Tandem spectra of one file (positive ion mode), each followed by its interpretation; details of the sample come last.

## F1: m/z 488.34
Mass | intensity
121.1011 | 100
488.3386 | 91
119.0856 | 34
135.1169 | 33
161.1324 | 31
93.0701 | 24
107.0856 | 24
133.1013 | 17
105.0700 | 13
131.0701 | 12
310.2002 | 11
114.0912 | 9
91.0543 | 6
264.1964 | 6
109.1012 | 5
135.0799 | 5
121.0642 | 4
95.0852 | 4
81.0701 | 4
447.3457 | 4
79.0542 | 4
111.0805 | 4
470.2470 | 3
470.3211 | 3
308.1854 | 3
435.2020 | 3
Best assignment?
By mass alone: 161.1324 C12H17+, 135.1169 C10H15+, 133.1013 C10H13+, 121.1011 C9H13+, 119.0856 C9H11+, 109.1012 C8H13+, 107.0856 C8H11+, 105.0700 C8H9+, 93.0701 C7H9+, 91.0543 C7H7+. Retention time: 424 s.

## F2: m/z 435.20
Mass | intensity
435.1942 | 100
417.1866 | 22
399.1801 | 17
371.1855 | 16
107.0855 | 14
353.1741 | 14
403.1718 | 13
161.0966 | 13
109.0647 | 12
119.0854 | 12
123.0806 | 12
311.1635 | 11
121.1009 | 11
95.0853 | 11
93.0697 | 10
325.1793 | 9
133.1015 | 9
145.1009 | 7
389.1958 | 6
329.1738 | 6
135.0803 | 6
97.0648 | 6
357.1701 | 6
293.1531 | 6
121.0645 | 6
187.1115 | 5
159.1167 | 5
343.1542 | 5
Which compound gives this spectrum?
By mass alone: 159.1167 C12H15+, 145.1009 C11H13+, 133.1015 C10H13+, 123.0806 C8H11O+, 121.1009 C9H13+, 119.0854 C9H11+, 107.0855 C8H11+, 95.0853 C7H11+, 93.0697 C7H9+. Retention time: 414 s.

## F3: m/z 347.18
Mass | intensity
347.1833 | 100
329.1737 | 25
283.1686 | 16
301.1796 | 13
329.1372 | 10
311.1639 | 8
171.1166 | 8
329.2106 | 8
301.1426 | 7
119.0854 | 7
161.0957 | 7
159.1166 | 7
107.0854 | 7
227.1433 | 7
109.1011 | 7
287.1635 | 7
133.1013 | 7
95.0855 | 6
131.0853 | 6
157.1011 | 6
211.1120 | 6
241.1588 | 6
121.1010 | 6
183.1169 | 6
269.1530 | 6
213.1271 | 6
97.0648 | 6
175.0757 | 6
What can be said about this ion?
By mass alone: 171.1166 C13H15+, 159.1166 C12H15+, 157.1011 C12H13+, 133.1013 C10H13+, 131.0853 C10H11+, 121.1010 C9H13+, 119.0854 C9H11+, 109.1011 C8H13+, 107.0854 C8H11+, 95.0855 C7H11+. Retention time: 427 s.

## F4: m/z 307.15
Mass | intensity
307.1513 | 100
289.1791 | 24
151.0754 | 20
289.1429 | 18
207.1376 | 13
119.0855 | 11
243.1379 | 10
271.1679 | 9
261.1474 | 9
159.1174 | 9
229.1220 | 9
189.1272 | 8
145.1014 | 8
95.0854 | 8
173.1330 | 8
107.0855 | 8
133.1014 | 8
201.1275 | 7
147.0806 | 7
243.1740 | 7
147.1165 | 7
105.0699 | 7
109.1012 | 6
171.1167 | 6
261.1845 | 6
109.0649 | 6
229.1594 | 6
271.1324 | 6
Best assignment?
By mass alone: 173.1330 C13H17+, 171.1167 C13H15+, 159.1174 C12H15+, 147.1165 C11H15+, 145.1014 C11H13+, 133.1014 C10H13+, 119.0855 C9H11+, 109.1012 C8H13+, 109.0649 C7H9O+, 107.0855 C8H11+, 105.0699 C8H9+, 95.0854 C7H11+. Retention time: 421 s.

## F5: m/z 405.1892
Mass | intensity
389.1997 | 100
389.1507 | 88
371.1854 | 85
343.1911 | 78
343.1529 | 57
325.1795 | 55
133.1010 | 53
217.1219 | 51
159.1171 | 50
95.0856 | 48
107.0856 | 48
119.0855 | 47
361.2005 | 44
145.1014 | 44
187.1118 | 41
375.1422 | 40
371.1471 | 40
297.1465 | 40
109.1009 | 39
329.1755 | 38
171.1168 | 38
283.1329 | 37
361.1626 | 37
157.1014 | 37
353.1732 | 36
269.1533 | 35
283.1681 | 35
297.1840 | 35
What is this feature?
By mass alone: 171.1168 C13H15+, 159.1171 C12H15+, 157.1014 C12H13+, 145.1014 C11H13+, 133.1010 C10H13+, 119.0855 C9H11+, 109.1009 C8H13+, 107.0856 C8H11+, 95.0856 C7H11+. Retention time: 410 s.

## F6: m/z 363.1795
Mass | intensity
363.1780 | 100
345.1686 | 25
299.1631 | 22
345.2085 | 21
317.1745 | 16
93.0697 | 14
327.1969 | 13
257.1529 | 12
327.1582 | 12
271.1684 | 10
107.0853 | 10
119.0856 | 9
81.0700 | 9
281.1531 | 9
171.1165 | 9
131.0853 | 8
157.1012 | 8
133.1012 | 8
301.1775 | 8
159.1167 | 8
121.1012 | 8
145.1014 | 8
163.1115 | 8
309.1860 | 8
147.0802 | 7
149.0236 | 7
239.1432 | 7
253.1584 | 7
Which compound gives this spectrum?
By mass alone: 171.1165 C13H15+, 159.1167 C12H15+, 157.1012 C12H13+, 145.1014 C11H13+, 133.1012 C10H13+, 131.0853 C10H11+, 121.1012 C9H13+, 119.0856 C9H11+, 107.0853 C8H11+, 93.0697 C7H9+, 81.0700 C6H9+. Retention time: 425 s.

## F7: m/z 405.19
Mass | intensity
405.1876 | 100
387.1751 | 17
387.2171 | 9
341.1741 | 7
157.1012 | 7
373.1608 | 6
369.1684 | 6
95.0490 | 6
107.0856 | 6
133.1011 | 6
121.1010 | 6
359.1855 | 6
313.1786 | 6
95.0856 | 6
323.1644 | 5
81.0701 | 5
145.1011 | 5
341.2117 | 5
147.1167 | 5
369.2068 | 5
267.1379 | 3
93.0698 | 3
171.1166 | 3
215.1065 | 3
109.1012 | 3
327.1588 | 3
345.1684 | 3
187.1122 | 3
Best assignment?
By mass alone: 171.1166 C13H15+, 157.1012 C12H13+, 147.1167 C11H15+, 145.1011 C11H13+, 133.1011 C10H13+, 121.1010 C9H13+, 109.1012 C8H13+, 107.0856 C8H11+, 95.0856 C7H11+, 93.0698 C7H9+, 81.0701 C6H9+. Retention time: 426 s.

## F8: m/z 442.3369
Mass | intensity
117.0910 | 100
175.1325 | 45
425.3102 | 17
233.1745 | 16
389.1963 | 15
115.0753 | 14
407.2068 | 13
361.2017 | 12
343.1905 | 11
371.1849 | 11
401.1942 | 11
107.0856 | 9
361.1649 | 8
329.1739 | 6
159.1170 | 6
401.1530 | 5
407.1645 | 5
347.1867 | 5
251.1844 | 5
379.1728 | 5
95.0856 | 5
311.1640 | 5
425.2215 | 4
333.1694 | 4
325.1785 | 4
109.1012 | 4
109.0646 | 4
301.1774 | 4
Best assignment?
By mass alone: 159.1170 C12H15+, 107.0856 C8H11+. Retention time: 426 s.

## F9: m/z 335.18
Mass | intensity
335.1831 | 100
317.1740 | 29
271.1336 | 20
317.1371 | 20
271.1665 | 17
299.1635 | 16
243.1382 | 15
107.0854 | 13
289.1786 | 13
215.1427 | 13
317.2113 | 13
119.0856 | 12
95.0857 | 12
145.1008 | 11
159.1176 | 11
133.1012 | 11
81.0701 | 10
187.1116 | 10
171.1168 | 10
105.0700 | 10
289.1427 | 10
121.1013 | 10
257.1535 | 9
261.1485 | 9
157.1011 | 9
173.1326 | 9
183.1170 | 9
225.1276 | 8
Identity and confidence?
Probably not a sample metabolite as such: calcium adduct ion, CaC14H33NO3S+. Retention time: 422 s.

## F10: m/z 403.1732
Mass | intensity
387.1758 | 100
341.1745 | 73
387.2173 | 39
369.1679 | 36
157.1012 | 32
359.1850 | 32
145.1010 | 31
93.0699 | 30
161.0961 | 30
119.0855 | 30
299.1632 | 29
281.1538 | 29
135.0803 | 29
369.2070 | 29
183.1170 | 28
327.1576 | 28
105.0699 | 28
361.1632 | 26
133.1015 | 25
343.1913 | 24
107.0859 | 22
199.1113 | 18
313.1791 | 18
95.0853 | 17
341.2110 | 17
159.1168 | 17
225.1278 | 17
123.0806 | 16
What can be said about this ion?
By mass alone: 159.1168 C12H15+, 157.1012 C12H13+, 145.1010 C11H13+, 133.1015 C10H13+, 123.0806 C8H11O+, 119.0855 C9H11+, 107.0859 C8H11+, 105.0699 C8H9+, 95.0853 C7H11+, 93.0699 C7H9+. Retention time: 420 s.

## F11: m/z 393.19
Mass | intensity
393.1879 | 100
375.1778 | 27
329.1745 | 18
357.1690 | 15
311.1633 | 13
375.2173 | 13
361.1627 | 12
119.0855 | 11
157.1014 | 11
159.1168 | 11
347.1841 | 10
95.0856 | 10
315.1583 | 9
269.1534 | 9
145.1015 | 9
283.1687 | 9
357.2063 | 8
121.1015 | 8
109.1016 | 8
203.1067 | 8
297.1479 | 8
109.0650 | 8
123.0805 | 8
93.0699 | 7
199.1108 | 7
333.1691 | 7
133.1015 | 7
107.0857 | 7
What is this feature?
By mass alone: 159.1168 C12H15+, 157.1014 C12H13+, 145.1015 C11H13+, 133.1015 C10H13+, 121.1015 C9H13+, 119.0855 C9H11+, 109.1016 C8H13+, 109.0650 C7H9O+, 107.0857 C8H11+, 95.0856 C7H11+, 93.0699 C7H9+. Retention time: 421 s.

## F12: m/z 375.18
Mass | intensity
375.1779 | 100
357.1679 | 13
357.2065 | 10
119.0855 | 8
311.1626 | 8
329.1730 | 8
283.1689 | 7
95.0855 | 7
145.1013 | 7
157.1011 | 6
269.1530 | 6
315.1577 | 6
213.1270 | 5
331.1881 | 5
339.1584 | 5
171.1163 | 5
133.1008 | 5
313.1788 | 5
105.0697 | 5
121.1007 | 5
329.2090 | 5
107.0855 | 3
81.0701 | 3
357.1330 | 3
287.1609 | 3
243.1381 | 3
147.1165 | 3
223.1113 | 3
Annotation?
By mass alone: 171.1163 C13H15+, 157.1011 C12H13+, 147.1165 C11H15+, 145.1013 C11H13+, 133.1008 C10H13+, 121.1007 C9H13+, 119.0855 C9H11+, 107.0855 C8H11+, 105.0697 C8H9+, 95.0855 C7H11+, 81.0701 C6H9+. Retention time: 427 s.

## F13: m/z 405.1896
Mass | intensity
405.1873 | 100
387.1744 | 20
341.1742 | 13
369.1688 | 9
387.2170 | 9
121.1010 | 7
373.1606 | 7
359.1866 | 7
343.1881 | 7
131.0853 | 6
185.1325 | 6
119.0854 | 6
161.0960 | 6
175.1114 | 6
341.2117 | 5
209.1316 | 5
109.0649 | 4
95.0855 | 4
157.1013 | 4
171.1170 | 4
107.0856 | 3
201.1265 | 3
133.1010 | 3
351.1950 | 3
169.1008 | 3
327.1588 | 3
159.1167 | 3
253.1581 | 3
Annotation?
By mass alone: 171.1170 C13H15+, 169.1008 C13H13+, 159.1167 C12H15+, 157.1013 C12H13+, 133.1010 C10H13+, 131.0853 C10H11+, 121.1010 C9H13+, 119.0854 C9H11+, 109.0649 C7H9O+, 107.0856 C8H11+, 95.0855 C7H11+. Retention time: 432 s.

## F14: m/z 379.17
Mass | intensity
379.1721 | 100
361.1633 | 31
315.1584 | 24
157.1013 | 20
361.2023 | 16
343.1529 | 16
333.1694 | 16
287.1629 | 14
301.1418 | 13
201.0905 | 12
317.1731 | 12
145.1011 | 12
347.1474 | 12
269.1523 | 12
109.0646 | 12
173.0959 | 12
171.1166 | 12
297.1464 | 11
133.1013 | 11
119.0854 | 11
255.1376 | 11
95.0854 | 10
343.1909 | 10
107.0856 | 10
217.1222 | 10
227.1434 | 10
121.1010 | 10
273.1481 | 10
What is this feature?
By mass alone: 171.1166 C13H15+, 157.1013 C12H13+, 145.1011 C11H13+, 133.1013 C10H13+, 121.1010 C9H13+, 119.0854 C9H11+, 107.0856 C8H11+, 95.0854 C7H11+. Retention time: 423 s.

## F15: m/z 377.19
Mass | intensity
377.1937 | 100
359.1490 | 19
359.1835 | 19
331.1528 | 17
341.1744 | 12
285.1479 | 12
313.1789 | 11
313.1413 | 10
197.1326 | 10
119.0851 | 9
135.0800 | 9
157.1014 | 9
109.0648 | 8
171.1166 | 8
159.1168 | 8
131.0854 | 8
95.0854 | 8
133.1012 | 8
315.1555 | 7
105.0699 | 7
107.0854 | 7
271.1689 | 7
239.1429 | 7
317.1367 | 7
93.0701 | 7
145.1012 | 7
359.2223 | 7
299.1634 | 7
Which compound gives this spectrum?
Reads as metal adduct ion. Retention time: 410 s.

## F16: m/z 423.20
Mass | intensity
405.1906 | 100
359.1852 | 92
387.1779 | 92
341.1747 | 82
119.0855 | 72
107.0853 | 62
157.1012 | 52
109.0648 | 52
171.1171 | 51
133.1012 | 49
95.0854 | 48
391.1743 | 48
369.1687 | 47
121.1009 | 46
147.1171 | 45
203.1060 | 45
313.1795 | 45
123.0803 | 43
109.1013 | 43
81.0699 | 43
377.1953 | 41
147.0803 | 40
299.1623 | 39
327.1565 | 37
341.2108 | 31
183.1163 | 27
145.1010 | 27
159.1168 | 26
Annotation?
By mass alone: 171.1171 C13H15+, 159.1168 C12H15+, 157.1012 C12H13+, 147.1171 C11H15+, 145.1010 C11H13+, 133.1012 C10H13+, 121.1009 C9H13+, 119.0855 C9H11+, 109.1013 C8H13+, 107.0853 C8H11+, 95.0854 C7H11+, 81.0699 C6H9+. Retention time: 411 s.

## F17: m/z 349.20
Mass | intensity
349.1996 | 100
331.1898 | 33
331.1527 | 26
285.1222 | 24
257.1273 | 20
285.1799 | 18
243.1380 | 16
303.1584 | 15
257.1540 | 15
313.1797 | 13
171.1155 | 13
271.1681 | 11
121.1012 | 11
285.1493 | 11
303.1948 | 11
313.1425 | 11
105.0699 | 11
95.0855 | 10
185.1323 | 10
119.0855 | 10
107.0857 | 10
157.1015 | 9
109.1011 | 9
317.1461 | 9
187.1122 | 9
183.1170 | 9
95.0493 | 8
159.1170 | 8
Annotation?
By mass alone: 159.1170 C12H15+, 157.1015 C12H13+, 121.1012 C9H13+, 119.0855 C9H11+, 109.1011 C8H13+, 107.0857 C8H11+, 105.0699 C8H9+, 95.0855 C7H11+, 95.0493 C6H7O+. Retention time: 427 s.

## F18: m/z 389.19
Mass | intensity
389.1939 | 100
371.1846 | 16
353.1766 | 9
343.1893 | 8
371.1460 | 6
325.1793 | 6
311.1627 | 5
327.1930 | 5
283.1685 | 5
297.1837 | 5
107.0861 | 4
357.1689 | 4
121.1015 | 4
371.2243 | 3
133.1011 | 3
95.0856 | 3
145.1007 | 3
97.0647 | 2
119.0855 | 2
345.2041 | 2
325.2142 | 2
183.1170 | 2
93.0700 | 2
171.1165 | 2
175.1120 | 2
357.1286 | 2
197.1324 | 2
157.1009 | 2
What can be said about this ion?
By mass alone: 171.1165 C13H15+, 157.1009 C12H13+, 145.1007 C11H13+, 133.1011 C10H13+, 121.1015 C9H13+, 119.0855 C9H11+, 107.0861 C8H11+, 95.0856 C7H11+, 93.0700 C7H9+. Retention time: 428 s.

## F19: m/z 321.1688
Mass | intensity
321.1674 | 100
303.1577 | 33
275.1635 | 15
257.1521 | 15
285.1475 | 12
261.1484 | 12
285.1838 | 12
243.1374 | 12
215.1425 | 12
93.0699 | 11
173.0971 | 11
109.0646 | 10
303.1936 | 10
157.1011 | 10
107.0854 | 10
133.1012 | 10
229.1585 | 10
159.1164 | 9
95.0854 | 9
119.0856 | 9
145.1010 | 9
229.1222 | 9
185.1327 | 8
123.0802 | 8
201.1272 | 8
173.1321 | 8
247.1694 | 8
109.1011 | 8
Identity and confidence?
By mass alone: 173.1321 C13H17+, 159.1164 C12H15+, 157.1011 C12H13+, 145.1010 C11H13+, 133.1012 C10H13+, 119.0856 C9H11+, 109.1011 C8H13+, 107.0854 C8H11+, 95.0854 C7H11+, 93.0699 C7H9+. Retention time: 432 s.

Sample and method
Source given for the study: environmental samples
Acquired on: Q Exactive
Preparation in this study: Seawater dissolved organic matter extracted by solid phase extraction on PPL cartridges; analysed by LC-MS/MS on a Q Exactive.
Extract: PPL solid phase extraction
Material: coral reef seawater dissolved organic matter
Setting: coral reef
Title: Coral Reef DOM - HRAMP
